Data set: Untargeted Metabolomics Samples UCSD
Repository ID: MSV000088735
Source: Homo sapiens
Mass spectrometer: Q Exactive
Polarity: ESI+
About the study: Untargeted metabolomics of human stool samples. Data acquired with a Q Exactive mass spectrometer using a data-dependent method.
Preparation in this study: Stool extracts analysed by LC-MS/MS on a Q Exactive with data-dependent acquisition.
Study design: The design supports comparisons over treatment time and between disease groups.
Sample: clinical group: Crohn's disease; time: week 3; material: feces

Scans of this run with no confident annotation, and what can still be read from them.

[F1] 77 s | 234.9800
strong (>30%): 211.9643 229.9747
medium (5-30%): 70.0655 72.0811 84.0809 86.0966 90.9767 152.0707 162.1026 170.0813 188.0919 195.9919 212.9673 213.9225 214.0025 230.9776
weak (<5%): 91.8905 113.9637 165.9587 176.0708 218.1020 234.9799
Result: Likely inorganic or metal-containing ion.

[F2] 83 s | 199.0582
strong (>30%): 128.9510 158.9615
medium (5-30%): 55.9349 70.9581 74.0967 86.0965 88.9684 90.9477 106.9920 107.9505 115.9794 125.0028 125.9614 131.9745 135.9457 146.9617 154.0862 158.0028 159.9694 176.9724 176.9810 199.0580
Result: Likely inorganic or metal-containing ion.

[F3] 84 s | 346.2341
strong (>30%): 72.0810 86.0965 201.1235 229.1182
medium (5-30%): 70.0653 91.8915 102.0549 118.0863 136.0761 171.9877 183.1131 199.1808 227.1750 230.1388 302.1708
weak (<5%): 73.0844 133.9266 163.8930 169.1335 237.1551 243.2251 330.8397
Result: [M+H]+ of C16H31N3O5; a weak lead is Leu-Thr-Ile, CCC(C)C(NC(=O)C(NC(=O)C(N)CC(C)C)C(C)O)C(=O)O or something close to it. Class: Polypeptides.
Annotated peaks: 70.0653: C4H8N+; 72.0810: C4H10N+; 86.0965: C5H12N+; 102.0549: C4H8NO2+; 118.0863: C5H12NO2+; 136.0761: C8H10NO+; 169.1335: C9H17N2O+ loss of C7H15NO4; 183.1131: C9H15N2O2+ loss of C7H17NO3; 199.1808: C11H23N2O+ loss of C5H9NO4; 201.1235: C9H17N2O3+ loss of C7H15NO2; 227.1750: C12H23N2O2+ loss of C4H9NO3; 229.1182: C10H17N2O4+ loss of C6H15NO; 230.1388: C11H20NO4+ loss of C5H12N2O; 302.1708: C13H24N3O5+ loss of C3H8

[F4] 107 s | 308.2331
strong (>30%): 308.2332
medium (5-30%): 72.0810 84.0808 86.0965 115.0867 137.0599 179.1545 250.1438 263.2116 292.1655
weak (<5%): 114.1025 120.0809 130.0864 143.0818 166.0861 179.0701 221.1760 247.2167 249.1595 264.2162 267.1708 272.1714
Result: Tentative composition C17H30N3O2+.
Annotated peaks: 72.0810: C4H10N+; 84.0808: C5H10N+; 86.0965: C5H12N+; 114.1025: C5H12N3+ loss of C12H18O2; 115.0867: C5H11N2O+ loss of C12H19NO; 120.0809: C8H10N+ loss of C9H20N2O2; 130.0864: C6H12NO2+ loss of C11H18N2; 137.0599: C8H9O2+ loss of C9H21N3; 143.0818: C6H11N2O2+ loss of C11H19N; 166.0861: C9H12NO2+ loss of C8H18N2; 179.1545: C11H19N2+ loss of C6H11NO2; 247.2167: C16H27N2+ loss of CH3NO2; 249.1595: C14H21N2O2+ loss of C3H9N; 263.2116: C16H27N2O+ loss of CH3NO; 308.2332: precursor

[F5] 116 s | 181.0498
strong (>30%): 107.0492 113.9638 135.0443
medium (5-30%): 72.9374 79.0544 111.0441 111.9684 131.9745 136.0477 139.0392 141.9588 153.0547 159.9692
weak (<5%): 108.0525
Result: Likely formula C9H8O4 ([M+H]+, ion C9H9O4+).
Annotated peaks: 79.0544: C6H7+ loss of C3H2O4; 107.0492: C7H7O+ loss of C2H2O3; 111.0441: C6H7O2+ loss of C3H2O2; 135.0443: C8H7O2+ loss of CH2O2; 139.0392: C7H7O3+ loss of C2H2O; 153.0547: C8H9O3+ loss of CO
Candidates, with the chance of each: Salvianic acid A, O=C(O)C(O)Cc1ccc(O)c(O)c1 as [M+H-H2O]+ 0.05; 3-(3,4-dioxocyclohexa-1,5-dien-1-yl)propanoic acid, O=C(O)CCC1=CC(=O)C(=O)C=C1 as [M+H]+ 0.05; 4-Hydroxyphenylpyruvate, O=C(O)C(=O)Cc1ccc(O)cc1 as [M+H]+ 0.03; O=C1CCC2(C=CC(=O)C3OC32)O1 as [M+H]+ 0.03; something else 0.84

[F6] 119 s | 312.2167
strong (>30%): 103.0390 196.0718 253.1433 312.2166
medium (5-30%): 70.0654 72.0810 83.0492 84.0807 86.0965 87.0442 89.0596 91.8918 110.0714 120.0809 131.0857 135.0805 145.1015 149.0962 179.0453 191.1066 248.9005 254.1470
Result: Likely formula C17H30NO4 ([M]+, ion C17H30NO4+).
Annotated peaks: 70.0654: C4H8N+; 72.0810: C4H10N+; 83.0492: C5H7O+; 84.0807: C5H10N+; 86.0965: C5H12N+; 87.0442: C4H7O2+; 103.0390: C4H7O3+; 120.0809: C8H10N+ loss of C9H20O4; 131.0857: C10H11+ loss of C7H19NO4; 135.0805: C9H11O+ loss of C8H19NO3; 145.1015: C11H13+ loss of C6H17NO4; 149.0962: C10H13O+ loss of C7H17NO3; 253.1433: C14H21O4+ loss of C3H9N; 312.2166: precursor

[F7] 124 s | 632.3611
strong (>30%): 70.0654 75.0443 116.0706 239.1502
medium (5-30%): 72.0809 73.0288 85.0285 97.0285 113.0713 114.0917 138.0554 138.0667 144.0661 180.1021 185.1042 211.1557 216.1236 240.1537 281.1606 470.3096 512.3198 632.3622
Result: Likely formula C27H49N7O10 ([M+H]+, ion C27H50N7O10+).
Annotated peaks: 70.0654: C4H8N+; 72.0809: C4H10N+; 73.0288: C3H5O2+; 75.0443: C3H7O2+; 85.0285: C4H5O2+; 97.0285: C5H5O2+; 113.0713: C5H9N2O+; 114.0917: C6H12NO+; 116.0706: C5H10NO2+; 138.0554: C7H8NO2+; 138.0667: C6H8N3O+; 144.0661: C6H10NO3+; 180.1021: C10H14NO2+; 185.1042: C7H13N4O2+; 211.1557: C10H19N4O+; 239.1502: C11H19N4O2+; 470.3096: C21H40N7O5+ loss of C6H10O5; 512.3198: C23H42N7O6+ loss of C4H8O4; 632.3622: precursor

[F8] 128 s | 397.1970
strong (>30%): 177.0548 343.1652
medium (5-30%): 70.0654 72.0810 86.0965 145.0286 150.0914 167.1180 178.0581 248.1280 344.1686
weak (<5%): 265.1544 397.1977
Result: Likely formula C19H28N2O7 ([M+H]+, ion C19H29N2O7+).
Annotated peaks: 70.0654: C4H8N+; 72.0810: C4H10N+; 86.0965: C5H12N+; 145.0286: C9H5O2+; 150.0914: C9H12NO+; 167.1180: C9H15N2O+; 177.0548: C10H9O3+; 248.1280: C14H18NO3+ loss of C5H11NO4; 265.1544: C14H21N2O3+ loss of C5H8O4; 343.1652: C19H23N2O4+ loss of 3 H2O; 397.1977: precursor

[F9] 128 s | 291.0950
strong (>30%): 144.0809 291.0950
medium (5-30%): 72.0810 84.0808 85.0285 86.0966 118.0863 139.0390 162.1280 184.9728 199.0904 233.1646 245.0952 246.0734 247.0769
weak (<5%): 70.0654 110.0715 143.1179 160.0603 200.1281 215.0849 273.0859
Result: Tentative composition C12H16N2NaO5+. Another ion of the same compound would help confirm this.
Annotated peaks: 70.0654: C4H8N+; 72.0810: C4H10N+; 84.0808: C5H10N+; 85.0285: C4H5O2+; 86.0966: C5H12N+; 118.0863: C5H12NO2+ loss of C7H4NNaO3; 139.0390: C7H7O3+ loss of C5H9N2NaO2; 144.0809: C10H10N+ loss of C2H6NNaO5; 160.0603: C6H10NO4+ loss of C6H6NNaO; 246.0734: C11H13NNaO4+ loss of CH3NO; 291.0950: precursor

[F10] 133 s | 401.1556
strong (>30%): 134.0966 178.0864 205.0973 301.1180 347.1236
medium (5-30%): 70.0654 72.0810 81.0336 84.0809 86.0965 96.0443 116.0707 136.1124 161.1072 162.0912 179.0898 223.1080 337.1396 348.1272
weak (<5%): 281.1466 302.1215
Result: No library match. Formula candidates: C17H25N2O9+ (91% of fragment height). If right, neutral C17H24N2O9, [M+H]+. Under C17H25N2O9+: peaks explained: 347.1236 C17H19N2O6+, 337.1396 C16H21N2O6+, 301.1180 C16H17N2O4+, 223.1080 C11H15N2O3+, 205.0973 C11H13N2O2+, 178.0864 C10H12NO2+, 162.0912 C10H12NO+, 161.1072 C10H13N2+, 136.1124 C9H14N+, 134.0966 C9H12N+, 116.0707 C5H10NO2+, 96.0443 C5H6NO+, 86.0965 C5H12N+, 84.0809 C5H10N+, 81.0336 C5H5O+, 72.0810 C4H10N+, 70.0654 C4H8N+. Mass differences fit 3 H2O to 347.1236.

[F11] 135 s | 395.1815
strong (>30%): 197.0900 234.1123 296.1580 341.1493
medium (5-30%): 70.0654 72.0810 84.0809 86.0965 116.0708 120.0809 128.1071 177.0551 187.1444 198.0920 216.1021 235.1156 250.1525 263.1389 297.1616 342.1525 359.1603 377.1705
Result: Likely formula C19H26N2O7 ([M+H]+, ion C19H27N2O7+). A better scan would help confirm this.
Annotated peaks: 70.0654: C4H8N+; 72.0810: C4H10N+; 84.0809: C5H10N+; 86.0965: C5H12N+; 116.0708: C5H10NO2+; 120.0809: C8H10N+; 128.1071: C7H14NO+; 177.0551: C10H9O3+; 187.1444: C9H19N2O2+; 198.0920: C13H12NO+ loss of C6H15NO6; 216.1021: C13H14NO2+ loss of C6H13NO5; 234.1123: C13H16NO3+ loss of C6H11NO4; 263.1389: C14H19N2O3+ loss of C5H8O4; 341.1493: C19H21N2O4+ loss of 3 H2O; 359.1603: C19H23N2O5+ loss of 2 H2O; 377.1705: C19H25N2O6+ loss of H2O

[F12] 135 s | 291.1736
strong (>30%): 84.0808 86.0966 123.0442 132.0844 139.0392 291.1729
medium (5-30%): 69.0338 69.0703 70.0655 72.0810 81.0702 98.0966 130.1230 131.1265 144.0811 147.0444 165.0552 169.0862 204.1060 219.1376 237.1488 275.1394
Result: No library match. Formula candidates: C13H27N2O3S+ (76% of fragment height). By mass alone: 130.1230 C7H16NO+, 98.0966 C6H12N+, 86.0966 C5H12N+, 84.0808 C5H10N+, 81.0702 C6H9+, 72.0810 C4H10N+, 70.0655 C4H8N+, 69.0703 C5H9+, 69.0338 C4H5O+. Often a marker: 86.0966 (leucine or isoleucine immonium), 84.0808 (lysine or pipecolate immonium); isomers are possible.

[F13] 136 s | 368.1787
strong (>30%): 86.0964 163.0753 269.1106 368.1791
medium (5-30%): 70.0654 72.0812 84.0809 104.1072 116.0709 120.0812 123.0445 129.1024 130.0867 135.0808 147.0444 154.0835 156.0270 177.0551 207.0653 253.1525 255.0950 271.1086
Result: Likely formula C15H27N3O6 ([M+Na]+, ion C15H27N3NaO6+). Another ion of the same compound would help confirm this.
Annotated peaks: 70.0654: C4H8N+; 72.0812: C4H10N+; 84.0809: C5H10N+; 86.0964: C5H12N+; 104.1072: C5H14NO+; 116.0709: C5H10NO2+; 120.0812: C8H10N+; 123.0445: C7H7O2+; 129.1024: C6H13N2O+; 130.0867: C6H12NO2+; 135.0808: C9H11O+; 147.0444: C9H7O2+; 154.0835: C6H13NNaO2+; 156.0270: C4H7NNaO4+; 163.0753: C10H11O2+; 177.0551: C10H9O3+ loss of C5H18N3NaO3; 253.1525: C11H22N2NaO3+ loss of C4H5NO3; 255.0950: C9H16N2NaO5+ loss of C6H11NO; 269.1106: C10H18N2NaO5+ loss of C5H9NO; 368.1791: precursor

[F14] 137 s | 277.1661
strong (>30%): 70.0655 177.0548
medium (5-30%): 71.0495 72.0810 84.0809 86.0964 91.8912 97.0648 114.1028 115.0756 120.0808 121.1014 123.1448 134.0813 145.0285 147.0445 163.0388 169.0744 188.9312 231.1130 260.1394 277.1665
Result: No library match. No formula scored well. Mass differences fit NH3 to 260.1394. By mass alone: 121.1014 C9H13+, 120.0808 C8H10N+, 115.0756 C6H11O2+, 114.1028 C5H12N3+, 97.0648 C6H9O+, 86.0964 C5H12N+, 84.0809 C5H10N+, 72.0810 C4H10N+, 71.0495 C4H7O+, 70.0655 C4H8N+. Often a marker: 86.0964 (leucine or isoleucine immonium), 70.0655 (proline immonium); isomers are possible.

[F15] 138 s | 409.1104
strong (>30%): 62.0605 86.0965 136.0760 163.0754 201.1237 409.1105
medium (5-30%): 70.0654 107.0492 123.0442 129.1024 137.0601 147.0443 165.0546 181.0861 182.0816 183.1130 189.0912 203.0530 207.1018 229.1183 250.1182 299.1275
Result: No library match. Formula candidates: C15H17N6O8+ (96% of fragment height). By mass alone: 137.0601 C8H9O2+, 136.0760 C8H10NO+, 129.1024 C6H13N2O+, 123.0442 C7H7O2+, 107.0492 C7H7O+, 86.0965 C5H12N+, 70.0654 C4H8N+, 62.0605 C2H8NO+. Often a marker: 136.0760 (tyrosine immonium), 86.0965 (leucine or isoleucine immonium); isomers are possible.

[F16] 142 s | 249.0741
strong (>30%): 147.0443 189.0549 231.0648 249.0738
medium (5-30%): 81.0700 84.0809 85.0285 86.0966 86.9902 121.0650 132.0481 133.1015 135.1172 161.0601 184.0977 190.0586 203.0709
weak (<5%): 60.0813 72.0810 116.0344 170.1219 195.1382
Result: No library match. No formula scored well. Mass differences fit H2O to 231.0648. By mass alone: 121.0650 C8H9O+, 86.0966 C5H12N+, 85.0285 C4H5O2+, 84.0809 C5H10N+, 81.0700 C6H9+. Often a marker: 85.0285 (the acylcarnitine marker); isomers are possible.

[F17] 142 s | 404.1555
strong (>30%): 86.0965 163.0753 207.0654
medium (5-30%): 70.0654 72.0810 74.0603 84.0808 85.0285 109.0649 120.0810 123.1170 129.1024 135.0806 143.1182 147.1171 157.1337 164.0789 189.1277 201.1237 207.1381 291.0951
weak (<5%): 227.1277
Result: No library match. No formula scored well. By mass alone: 157.1337 C8H17N2O+, 147.1171 C11H15+, 143.1182 C7H15N2O+, 135.0806 C9H11O+, 129.1024 C6H13N2O+, 123.1170 C9H15+, 120.0810 C8H10N+, 109.0649 C7H9O+, 86.0965 C5H12N+, 85.0285 C4H5O2+, 84.0808 C5H10N+, 74.0603 C3H8NO+, 72.0810 C4H10N+, 70.0654 C4H8N+. Often a marker: 86.0965 (leucine or isoleucine immonium), 70.0654 (proline immonium); isomers are possible.

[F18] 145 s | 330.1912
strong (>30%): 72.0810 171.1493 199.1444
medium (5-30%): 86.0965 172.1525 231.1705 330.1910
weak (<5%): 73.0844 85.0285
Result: The ion is C16H28NO6+. A better scan would help confirm this. Much of the strong signal is not assigned to this ion.

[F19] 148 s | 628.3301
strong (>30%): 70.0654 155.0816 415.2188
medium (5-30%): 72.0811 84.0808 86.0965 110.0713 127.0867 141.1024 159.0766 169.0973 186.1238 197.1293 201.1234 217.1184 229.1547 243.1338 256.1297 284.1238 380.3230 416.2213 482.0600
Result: Likely formula C27H45N7O10 ([M+H]+, ion C27H46N7O10+). Class: Carboxylic acids and derivatives.
Annotated peaks: 70.0654: C4H8N+; 72.0811: C4H10N+; 84.0808: C5H10N+; 86.0965: C5H12N+; 110.0713: C5H8N3+; 127.0867: C6H11N2O+; 141.1024: C7H13N2O+; 155.0816: C7H11N2O2+; 159.0766: C6H11N2O3+; 169.0973: C8H13N2O2+; 186.1238: C8H16N3O2+; 197.1293: C10H17N2O2+; 201.1234: C9H17N2O3+; 217.1184: C9H17N2O4+; 229.1547: C11H21N2O3+; 243.1338: C11H19N2O4+; 284.1238: C12H18N3O5+; 415.2188: C18H31N4O7+

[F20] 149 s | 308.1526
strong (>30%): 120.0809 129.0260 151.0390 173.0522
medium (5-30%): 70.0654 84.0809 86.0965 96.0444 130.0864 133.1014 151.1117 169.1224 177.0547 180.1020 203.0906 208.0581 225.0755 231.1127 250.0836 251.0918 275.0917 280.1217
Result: Likely formula C13H25NO5S ([M+H]+, ion C13H26NO5S+). Class: Carboxylic acids and derivatives. A better scan would help confirm this.
Annotated peaks: 70.0654: C4H8N+; 84.0809: C5H10N+; 86.0965: C5H12N+; 96.0444: C5H6NO+; 120.0809: C8H10N+ loss of C5H16O5S; 130.0864: C6H12NO2+ loss of C7H14O3S; 133.1014: C10H13+ loss of C3H13NO5S; 151.0390: C8H7O3+ loss of C5H19NO2S; 151.1117: C10H15O+ loss of C3H11NO4S; 169.1224: C10H17O2+ loss of C3H9NO3S; 180.1020: C10H14NO2+ loss of C3H12O3S; 203.0906: C9H15O5+ loss of C4H11NS; 280.1217: C11H22NO5S+ loss of C2H4

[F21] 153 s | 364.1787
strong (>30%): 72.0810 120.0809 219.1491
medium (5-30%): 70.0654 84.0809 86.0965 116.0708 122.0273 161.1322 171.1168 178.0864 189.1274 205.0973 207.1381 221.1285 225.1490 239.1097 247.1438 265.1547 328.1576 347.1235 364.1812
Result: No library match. Formula candidates: C19H27ClN3O2+ (90% of fragment height). By mass alone: 171.1168 C13H15+, 161.1322 C12H17+, 120.0809 C8H10N+, 116.0708 C5H10NO2+, 86.0965 C5H12N+, 84.0809 C5H10N+, 72.0810 C4H10N+, 70.0654 C4H8N+. Often a marker: 120.0809 (phenylalanine immonium); isomers are possible.

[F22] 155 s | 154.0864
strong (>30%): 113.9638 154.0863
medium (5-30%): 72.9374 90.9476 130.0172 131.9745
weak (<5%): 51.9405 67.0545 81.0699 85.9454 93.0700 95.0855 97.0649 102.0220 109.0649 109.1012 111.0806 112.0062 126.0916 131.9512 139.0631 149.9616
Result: Tentative composition C8H12NO2+. Another ion of the same compound would help confirm this.
